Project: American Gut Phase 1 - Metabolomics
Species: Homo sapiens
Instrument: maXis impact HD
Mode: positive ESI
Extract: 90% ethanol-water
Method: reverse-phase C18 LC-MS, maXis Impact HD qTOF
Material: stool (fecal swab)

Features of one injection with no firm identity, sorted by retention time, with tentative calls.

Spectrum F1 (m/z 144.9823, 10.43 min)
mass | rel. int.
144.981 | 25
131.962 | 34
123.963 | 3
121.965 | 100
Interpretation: Reads as inorganic or metal-containing ion. Confidence 0.80.

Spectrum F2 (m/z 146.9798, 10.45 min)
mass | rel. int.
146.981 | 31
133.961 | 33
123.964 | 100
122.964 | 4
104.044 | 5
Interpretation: Reads as inorganic or metal-containing ion. Confidence 0.80.

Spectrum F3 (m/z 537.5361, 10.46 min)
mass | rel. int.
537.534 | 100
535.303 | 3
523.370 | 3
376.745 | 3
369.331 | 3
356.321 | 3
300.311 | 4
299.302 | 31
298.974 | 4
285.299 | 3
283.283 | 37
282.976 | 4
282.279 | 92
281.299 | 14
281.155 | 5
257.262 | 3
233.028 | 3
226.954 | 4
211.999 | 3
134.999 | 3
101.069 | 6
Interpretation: Ion C34H69N2O2+, likely [M+H]+ of C34H68N2O2; structure open. A better scan would help confirm this. Confidence 0.93.
Possible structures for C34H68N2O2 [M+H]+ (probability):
- N-[2-(hexadecanoylamino)ethyl]hexadecanamide, CCCCCCCCCCCCCCCC(=O)NCCNC(=O)CCCCCCCCCCCCCCC, p=45%
- something else, p=55%
Annotated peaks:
- m/z 282.279 C18H36NO+
- m/z 537.534 C34H69N2O2+ precursor

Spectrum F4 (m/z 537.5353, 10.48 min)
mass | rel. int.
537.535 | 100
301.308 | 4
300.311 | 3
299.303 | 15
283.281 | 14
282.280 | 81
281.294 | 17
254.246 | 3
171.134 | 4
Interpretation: Tentatively N-[2-(hexadecanoylamino)ethyl]hexadecanamide, CCCCCCCCCCCCCCCC(=O)NCCNC(=O)CCCCCCCCCCCCCCC or a related isomer (C34H68N2O2, [M+H]+). Likely class: Fatty Acyls. Confidence 0.65.
Possible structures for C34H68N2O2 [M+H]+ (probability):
- N-[2-(hexadecanoylamino)ethyl]hexadecanamide, CCCCCCCCCCCCCCCC(=O)NCCNC(=O)CCCCCCCCCCCCCCC, p=65%
- something else, p=35%
Annotated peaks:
- m/z 281.294 C18H37N2+
- m/z 282.280 C18H36NO+
- m/z 299.303 C18H39N2O+
- m/z 537.535 C34H69N2O2+ precursor

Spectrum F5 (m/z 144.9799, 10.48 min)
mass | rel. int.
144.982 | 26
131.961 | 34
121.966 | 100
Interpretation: Reads as inorganic or metal-containing ion. Confidence 0.80.

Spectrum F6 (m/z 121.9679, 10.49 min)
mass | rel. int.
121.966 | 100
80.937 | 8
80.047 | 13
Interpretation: Reads as inorganic or metal-containing ion. A better scan would help confirm this. Confidence 0.65.

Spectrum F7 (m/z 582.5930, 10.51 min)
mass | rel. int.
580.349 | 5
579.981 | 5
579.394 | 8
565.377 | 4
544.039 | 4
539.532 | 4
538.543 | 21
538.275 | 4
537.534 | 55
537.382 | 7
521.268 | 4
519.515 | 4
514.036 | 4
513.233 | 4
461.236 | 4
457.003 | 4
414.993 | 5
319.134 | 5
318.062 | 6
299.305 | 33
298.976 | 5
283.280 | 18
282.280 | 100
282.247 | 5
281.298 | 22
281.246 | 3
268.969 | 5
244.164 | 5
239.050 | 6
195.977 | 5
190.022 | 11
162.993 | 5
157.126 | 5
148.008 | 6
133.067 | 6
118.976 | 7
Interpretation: Tentatively N-[2-(hexadecanoylamino)ethyl]octadecanamide, CCCCCCCCCCCCCCCCCC(=O)NCCNC(=O)CCCCCCCCCCCCCCC or a related isomer (C36H72N2O2, [M+NH4]+). A better scan would help confirm this. Confidence 0.67.
Possible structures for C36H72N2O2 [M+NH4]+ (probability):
- N-[2-(hexadecanoylamino)ethyl]octadecanamide, CCCCCCCCCCCCCCCCCC(=O)NCCNC(=O)CCCCCCCCCCCCCCC, p=67%
- something else, p=33%
Annotated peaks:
- m/z 282.280 C18H36NO+
- m/z 299.305 C18H39N2O+
- m/z 537.534 C34H69N2O2+ (C2H7N lost)
